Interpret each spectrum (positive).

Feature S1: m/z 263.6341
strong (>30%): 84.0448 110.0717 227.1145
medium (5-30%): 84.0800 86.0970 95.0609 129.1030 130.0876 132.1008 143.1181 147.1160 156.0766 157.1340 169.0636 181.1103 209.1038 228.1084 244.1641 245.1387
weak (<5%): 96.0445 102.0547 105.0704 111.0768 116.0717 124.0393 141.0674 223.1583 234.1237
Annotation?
No confident formula. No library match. Observed at 1.5 min.

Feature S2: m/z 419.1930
strong (>30%): 84.0447 [C4H6NO+] 102.0550 [C4H8NO2+] 130.0473 148.0610 [C5H10NO4+] 225.0900 [C13H11N3O+•] 338.1666 394.1699
medium (5-30%): 84.0822 86.0622 86.0972 [C5H12N+] 110.0672 112.0911 129.1033 [C6H13N2O+] 143.0822 [C6H11N2O2+] 173.1286 [C8H17N2O2+] 197.1280 [C10H17N2O2+] 215.1400 [C10H19N2O3+] 221.1299 [C12H17N2O2+] 223.1420 232.1105 [C14H16O3+•] 241.0856 [C15H13O3+] 243.1326 339.1573 [C16H23N2O6+] 342.0936 364.1659 366.1743 387.1714 395.1881
Annotation?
Best ion formula, uncertain: C20H27N4O6+. Another ion of the same compound would help confirm this. (p = 0.81). Observed at 1.5 min.

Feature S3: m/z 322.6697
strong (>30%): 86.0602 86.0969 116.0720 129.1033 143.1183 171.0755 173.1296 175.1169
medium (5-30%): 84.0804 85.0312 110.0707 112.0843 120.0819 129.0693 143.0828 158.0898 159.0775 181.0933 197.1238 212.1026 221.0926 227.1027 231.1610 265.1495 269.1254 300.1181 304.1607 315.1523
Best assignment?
Fragments with one fitting formula: 110.0707 C5H8N3+, 86.0969 C5H12N+, 86.0602 C4H8NO+, 84.0804 C5H10N+. No confident formula. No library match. Observed at 1.5 min.

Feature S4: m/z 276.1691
strong (>30%): 84.0809 [C5H10N+] 91.0547 [C7H7+] 120.0806 [C8H10N+] 175.0858 186.1289 [C13H16N+] 231.1490 [C14H19N2O+] 259.1439 [C15H19N2O2+]
medium (5-30%): 84.0433 86.0970 [C5H12N+] 92.0568 110.0689 112.0767 [C6H10NO+] 113.0350 [C4H5N2O2+] 119.0712 121.0835 129.1021 [C6H13N2O+] 130.0661 [C9H8N+] 132.1026 [C6H14NO2+] 136.0781 143.1179 [C7H15N2O+] 146.0604 [C9H8NO+] 147.0927 [C9H11N2+] 176.0890 189.1236 203.0824 [C11H11N2O2+] 214.1238 [C14H16NO+] 260.1460 276.1699 [precursor]
What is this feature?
Composition C15H22N3O2+; not identified further. (p = 1.00). Observed at 1.5 min.
Structure candidates for C15H21N3O2 [M+H]+, most likely first: 3-(4-aminobutyl)-6-benzylpiperazine-2,5-dione, NCCCCC1NC(=O)C(Cc2ccccc2)NC1=O: 0.41 | not listed: 0.59

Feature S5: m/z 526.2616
strong (>30%): 86.0963 [C5H12N+] 110.0719 [C5H8N3+] 227.1155 [C11H17NO4+•] 526.2637 [precursor]
medium (5-30%): 84.0443 [C4H6NO+] 111.0738 127.0878 155.0800 156.0772 [C6H10N3O2+] 181.1073 [C7H17O5+] 185.0914 [C8H13N2O3+] 187.0717 [C7H11N2O4+] 194.1122 207.1138 [C11H15N2O2+] 209.1065 [C14H13N2+] 217.1165 230.1346 244.1676 246.1457 290.1239 327.1185 [C14H19N2O7+] 333.1436 336.1647 340.1967 341.2141 [C11H29N6O6+] 440.2045 470.2159 523.2438
What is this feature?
Best ion formula, uncertain: C22H36N7O8+. (p = 0.54). Observed at 1.5 min.
Structure candidates for C22H35N7O8 [M+H]+, most likely first: CC(C)CC(NC(=O)CNC(=O)CCC(N)C(=O)O)C(=O)NC(C)C(=O)NC(Cc1cnc[nH]1)C(=O)O (in silico): 0.04 | CCC(C)C(NC(=O)C(C)NC(=O)C(Cc1cnc[nH]1)NC(=O)CN)C(=O)NC(CCC(=O)O)C(=O)O: 0.03 | CC(C)CC(NC(=O)CNC(=O)C(N)CCC(=O)O)C(=O)NC(Cc1cnc[nH]1)C(=O)NC(C)C(=O)O: 0.03 | not listed: 0.90

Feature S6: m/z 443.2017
strong (>30%): 136.0764 [C8H10NO+] 150.0923 [C9H12NO+] 280.1192 [C14H18NO5+] 357.1431 405.1677
medium (5-30%): 84.0444 [C4H6NO+] 86.0961 [C5H12N+] 107.0479 114.0547 [C5H8NO2+] 116.0704 [C5H10NO2+] 127.0388 [C6H7O3+] 138.0536 147.0438 [C9H7O2+] 147.0751 180.1020 [C10H14NO2+] 187.0737 198.1120 [C10H16NO3+] 199.1139 214.0860 [C13H12NO2+] 216.1265 [C13H16N2O+•] 217.1249 231.0955 244.1285 279.1320 281.1192 359.1588 360.1717 407.1833 [C20H27N2O7+]
Identity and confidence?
Best ion formula, uncertain: C20H31N2O9+. (p = 0.72). Observed at 1.5 min.
Structure candidates for C20H30N2O9 [M+H]+, most likely first: CC(C)C(NC(=O)C(Cc1ccc(O)cc1)NCC(=O)C(O)C(O)C(O)CO)C(=O)O (in silico): 0.06 | CC(C)C(NC(=O)C(Cc1ccc(O)cc1)NCC1(O)OC(CO)C(O)C1O)C(=O)O (in silico): 0.05 | not listed: 0.89

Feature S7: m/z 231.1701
strong (>30%): 85.0289 [C4H5O2+] 86.0967 [C5H12N+]
medium (5-30%): 84.0458 84.0822 86.0330 93.0441 [C5H5N2+] 122.0703 130.0855 [C6H12NO2+] 136.0758 [C8H10NO+] 170.0637 192.1038
weak (<5%): 79.0537 100.0782 102.0568 110.0717 114.0656 115.0215 115.0499 117.0586 118.0625 126.0548 127.0878 129.0794 132.0831 133.0929 154.1042 176.1098 188.1116
What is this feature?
Likely formula C11H22N2O3 ([M+H]+, ion C11H23N2O3+). (p = 0.81). Observed at 1.6 min.

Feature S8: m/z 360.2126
strong (>30%): 86.0970 [C5H12N+] 185.1652 [C10H21N2O+]
medium (5-30%): 84.0804 [C5H10N+] 110.0690 129.1022 [C6H13N2O+] 130.0526 [C8H6N2+•] 130.1082 139.0869 [C7H11N2O+] 148.0624 [C8H8N2O+•] 216.1257 220.0970 244.1267 245.1313 247.1295 [C10H19N2O5+] 261.1424
weak (<5%): 87.1005 102.0549 [C4H8NO2+] 111.0912 112.0888 115.0483 127.0885 132.0817 154.0861 [C8H12NO2+] 185.0558 189.0849 256.1518 [C8H22N3O6+] 272.1709 294.1633
What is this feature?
[M+H]+ of C16H29N3O6; a weak lead is Leu-Val-Glu, CC(C)CC(N)C(=O)NC(C(=O)NC(CCC(=O)O)C(=O)O)C(C)C or something close to it. (p = 0.52). Observed at 1.6 min.
Structure candidates for C16H29N3O6 [M+H]+, most likely first: Leu-Val-Glu, CC(C)CC(N)C(=O)NC(C(=O)NC(CCC(=O)O)C(=O)O)C(C)C: 0.28 | Ile-Val-Glu, CCC(C)C(N)C(=O)NC(C(=O)NC(CCC(=O)O)C(=O)O)C(C)C: 0.13 | not listed: 0.59

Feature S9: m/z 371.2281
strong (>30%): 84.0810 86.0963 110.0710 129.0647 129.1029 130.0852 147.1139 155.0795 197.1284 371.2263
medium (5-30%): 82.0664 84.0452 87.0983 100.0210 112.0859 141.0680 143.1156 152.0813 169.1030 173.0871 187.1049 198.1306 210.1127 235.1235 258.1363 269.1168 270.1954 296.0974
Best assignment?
Fragments with one fitting formula: 152.0813 C7H10N3O+, 129.1029 C6H13N2O+, 110.0710 C5H8N3+, 86.0963 C5H12N+, 84.0810 C5H10N+, 84.0452 C4H6NO+. No confident formula. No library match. Observed at 1.6 min.

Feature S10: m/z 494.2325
strong (>30%): 230.1393 [C11H20NO4+] 293.1481 410.1909 [C19H28N3O7+]
medium (5-30%): 86.0948 110.0720 [C5H8N3+] 128.1071 [C7H14NO+] 129.1014 164.1061 180.0643 183.0740 184.0657 207.1164 [C16H15+] 215.1395 [C10H19N2O3+] 219.1102 239.1385 [C12H19N2O3+] 243.1341 [C11H19N2O4+] 248.1505 [C11H22NO5+] 277.1548 294.1546 [C12H24NO7+] 295.1635 297.1047 321.1470 369.1729 392.1795 [C16H28N2O9+•] 411.1912 422.1896 [C17H30N2O10+•] 440.2032 [C20H30N3O8+] 492.2385
Annotation?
Best ion formula, uncertain: C20H36N3O11+. A better scan would help confirm this. (p = 0.73). Observed at 1.7 min.

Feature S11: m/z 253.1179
strong (>30%): 110.0709 120.0808 [C8H10N+]
medium (5-30%): 84.0449 [C4H6NO+] 86.0967 [C5H12N+] 121.0846 144.0803 [C10H10N+] 166.0859 [C9H12NO2+]
weak (<5%): 84.0814 [C5H10N+] 88.0400 93.0464 95.0569 103.0546 107.0517 112.0853 116.0721 120.0590 122.0675 130.0516 131.0482 132.0821 143.1174 147.0910 167.0879 181.1048 182.1310 195.0762 207.1117 209.0980
Best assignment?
[M+H]+ of C12H16N2O4; a weak lead is Ser-phe, NC(CO)C(=O)NC(Cc1ccccc1)C(=O)O or something close to it. Likely class: Carboxylic acids and derivatives. (p = 0.63). Observed at 1.7 min.
Structure candidates for C12H16N2O4 [M+H]+, most likely first: Ser-phe, NC(CO)C(=O)NC(Cc1ccccc1)C(=O)O: 0.63 | not listed: 0.37

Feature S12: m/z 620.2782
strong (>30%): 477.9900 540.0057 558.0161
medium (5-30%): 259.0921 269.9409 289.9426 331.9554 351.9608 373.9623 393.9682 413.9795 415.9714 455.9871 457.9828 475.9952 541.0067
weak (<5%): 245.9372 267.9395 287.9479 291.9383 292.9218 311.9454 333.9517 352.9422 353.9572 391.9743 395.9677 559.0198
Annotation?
Composition C25H42N5O13+; not identified further. A better scan would help confirm this. Much of the strong signal is not assigned to this ion. Observed at 1.7 min.

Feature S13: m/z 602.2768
strong (>30%): 129.1006 143.0805 147.0772 [C5H11N2O3+] 171.0781 256.1619 [C7H22N5O5+] 260.1579 284.1604 [C13H22N3O4+] 317.1851 343.1224 430.2313 [C18H32N5O7+]
medium (5-30%): 84.0457 86.0983 110.0709 [C5H8N3+] 172.1088 [C7H14N3O2+] 188.1045 241.1103 [C15H15NO2+•] 253.1283 [C10H21O7+] 257.1413 280.1176 [C14H18NO5+] 302.0101 306.0808 313.1204 333.1460 [C17H21N2O5+] 374.1640 [C9H24N7O9+] 414.2467 431.2301 456.2046 [C14H30N7O10+] 533.2393
What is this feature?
Likely formula C24H39N7O11 ([M+H]+, ion C24H40N7O11+). Likely class: Carboxylic acids and derivatives. A better scan would help confirm this. (p = 0.90). Observed at 1.7 min.

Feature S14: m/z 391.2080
strong (>30%): 214.1087 [C10H16NO4+] 232.1144 355.1854 [C17H27N2O6+]
medium (5-30%): 86.0621 86.0968 [C5H12N+] 102.0545 [C4H8NO2+] 112.0802 116.0697 127.0865 [C6H11N2O+] 129.1007 132.0784 136.0797 143.1154 152.0692 152.1027 171.0762 [C7H11N2O3+] 179.0899 182.1336 196.0968 [C10H14NO3+] 215.1066 [C14H15O2+] 229.1571 233.1207 239.1485 [C10H23O6+] 307.1681 337.1743 356.1919 357.7108 373.1980 [C17H29N2O7+]
Best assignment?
Likely formula C17H30N2O8 ([M+H]+, ion C17H31N2O8+). A better scan would help confirm this. (p = 0.77). Observed at 1.7 min.

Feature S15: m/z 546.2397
strong (>30%): 157.0961 185.0918 [C8H13N2O3+] 187.1076 [C8H15N2O3+] 203.1035 [C8H15N2O4+] 235.0918 236.0933 332.1474
medium (5-30%): 84.0801 [C5H10N+] 97.0255 140.0265 148.0586 155.0773 171.0726 171.1127 [C8H15N2O2+] 173.1313 186.0961 188.1129 195.1174 [C15H15+] 211.1181 [C8H19O6+] 215.0997 [C4H15N4O6+] 273.1214 314.1466 315.1211 328.1798 [C19H24N2O3+•] 333.1543 [C15H25O8+] 358.1652 [C20H24NO5+] 389.1727 [C20H25N2O6+] 395.2076
What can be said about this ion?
Best ion formula, uncertain: C22H36N5O11+. (p = 0.53). Observed at 1.7 min.

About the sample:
Instrument: maXis
Preparation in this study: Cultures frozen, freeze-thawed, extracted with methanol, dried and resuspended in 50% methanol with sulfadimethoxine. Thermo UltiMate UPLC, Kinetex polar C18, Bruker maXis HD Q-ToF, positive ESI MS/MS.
Run details: method: polar C18 reverse phase, positive ESI, maXis Q-ToF; run type: medium control; extract: methanol; time: 72 h anaerobic incubation
Data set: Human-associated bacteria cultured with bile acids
